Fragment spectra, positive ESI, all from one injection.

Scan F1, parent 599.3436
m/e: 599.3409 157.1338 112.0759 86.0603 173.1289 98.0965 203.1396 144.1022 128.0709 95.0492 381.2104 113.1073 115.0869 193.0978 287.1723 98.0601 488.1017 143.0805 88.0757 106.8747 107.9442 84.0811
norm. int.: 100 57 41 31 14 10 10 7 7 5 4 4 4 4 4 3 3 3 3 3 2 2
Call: By mass alone: 157.1338 C8H17N2O+, 144.1022 C7H14NO2+, 128.0709 C6H10NO2+, 115.0869 C5H11N2O+, 113.1073 C6H13N2+, 112.0759 C6H10NO+, 98.0965 C6H12N+, 86.0603 C4H8NO+. Retention time: 101 s.

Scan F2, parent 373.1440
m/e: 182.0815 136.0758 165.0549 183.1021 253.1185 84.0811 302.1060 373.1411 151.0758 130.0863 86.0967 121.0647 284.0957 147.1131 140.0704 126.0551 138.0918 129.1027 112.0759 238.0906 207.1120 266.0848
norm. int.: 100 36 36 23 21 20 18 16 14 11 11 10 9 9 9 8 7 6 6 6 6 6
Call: Ranked ion formulas (unconfirmed): C16H25N2O6S+, score 0.29. By mass alone: 147.1131 C6H15N2O2+, 138.0918 C8H12NO+, 129.1027 C6H13N2O+, 126.0551 C6H8NO2+, 112.0759 C6H10NO+, 86.0967 C5H12N+, 84.0811 C5H10N+. Possible markers: 84.0811 (lysine or pipecolate immonium). Retention time: 101 s.

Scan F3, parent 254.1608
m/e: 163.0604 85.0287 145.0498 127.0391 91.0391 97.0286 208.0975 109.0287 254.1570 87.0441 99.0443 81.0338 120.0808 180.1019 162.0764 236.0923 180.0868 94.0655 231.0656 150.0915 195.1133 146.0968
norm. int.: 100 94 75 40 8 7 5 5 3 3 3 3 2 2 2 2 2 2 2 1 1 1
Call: Ion C10H24NO6+, likely [M+NH4]+ of C10H20O6; structure open. Some main peaks are unassigned, so the spectrum may be mixed. Retention time: 101 s.

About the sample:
Organism: Bacillus subtilis
Acquired on: Q Exactive
Dataset: Bacillus-Fungus interaction IV
Keywords: metabolomics, microbial ecology, chemical ecology
MassIVE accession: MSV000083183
